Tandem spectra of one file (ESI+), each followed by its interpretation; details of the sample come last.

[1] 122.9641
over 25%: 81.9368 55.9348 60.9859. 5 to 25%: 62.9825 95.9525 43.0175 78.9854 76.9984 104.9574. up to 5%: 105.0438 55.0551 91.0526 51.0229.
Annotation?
Reads as inorganic or metal-containing ion. Confidence 0.80.

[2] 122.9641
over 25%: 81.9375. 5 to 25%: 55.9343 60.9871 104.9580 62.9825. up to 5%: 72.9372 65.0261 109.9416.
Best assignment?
Reads as inorganic or metal-containing ion. Confidence 0.80.

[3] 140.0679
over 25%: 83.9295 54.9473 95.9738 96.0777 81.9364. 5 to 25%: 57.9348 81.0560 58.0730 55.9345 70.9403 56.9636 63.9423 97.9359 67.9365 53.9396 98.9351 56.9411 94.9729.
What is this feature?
Tentative composition C5H11NNaO2+. The call may need more than this one scan. Much of the strong signal is not assigned to this ion.

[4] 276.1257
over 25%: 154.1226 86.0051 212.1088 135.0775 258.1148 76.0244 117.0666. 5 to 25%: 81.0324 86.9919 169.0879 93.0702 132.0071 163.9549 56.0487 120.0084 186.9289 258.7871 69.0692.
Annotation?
Tentative composition C12H22NO4S+. Confidence 0.70.
Peak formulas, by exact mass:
56.0487 C3H6N+
69.0692 C5H9+
81.0324 C5H5O+
86.0051 C3H4NS+
93.0702 C7H9+
154.1226 C9H16NO+
169.0879 C12H11N+•
212.1088 C11H18NOS+
258.1148 C12H20NO3S+
Structure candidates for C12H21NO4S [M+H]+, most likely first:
2-(7-carboxyheptyl)-1,3-thiazolidine-4-carboxylic acid, O=C(O)CCCCCCCC1NC(C(=O)O)CS1 19%
not listed 81%

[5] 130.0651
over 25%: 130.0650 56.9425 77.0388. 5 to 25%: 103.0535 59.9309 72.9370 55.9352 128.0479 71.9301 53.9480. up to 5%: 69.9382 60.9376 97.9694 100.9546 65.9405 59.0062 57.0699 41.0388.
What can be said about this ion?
Tentative composition C9H8N+. The call may need more than this one scan.

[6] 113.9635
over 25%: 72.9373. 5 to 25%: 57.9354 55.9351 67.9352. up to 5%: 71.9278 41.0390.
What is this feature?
Reads as inorganic or metal-containing ion. Confidence 0.80.

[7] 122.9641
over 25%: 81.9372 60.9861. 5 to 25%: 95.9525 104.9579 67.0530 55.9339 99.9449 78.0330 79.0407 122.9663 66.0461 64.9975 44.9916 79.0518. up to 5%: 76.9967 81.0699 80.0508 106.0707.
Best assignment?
Reads as inorganic or metal-containing ion. Confidence 0.80.

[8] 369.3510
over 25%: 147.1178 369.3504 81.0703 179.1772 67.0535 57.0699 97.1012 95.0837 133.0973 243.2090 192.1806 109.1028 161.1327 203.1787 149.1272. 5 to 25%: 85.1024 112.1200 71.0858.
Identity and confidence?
The ion is C27H45+.

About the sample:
Source: Homo sapiens
Instrument: 6545 Q-TOF LC/MS
Title: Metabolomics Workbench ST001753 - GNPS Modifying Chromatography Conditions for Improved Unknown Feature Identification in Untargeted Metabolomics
Tags: GNPS
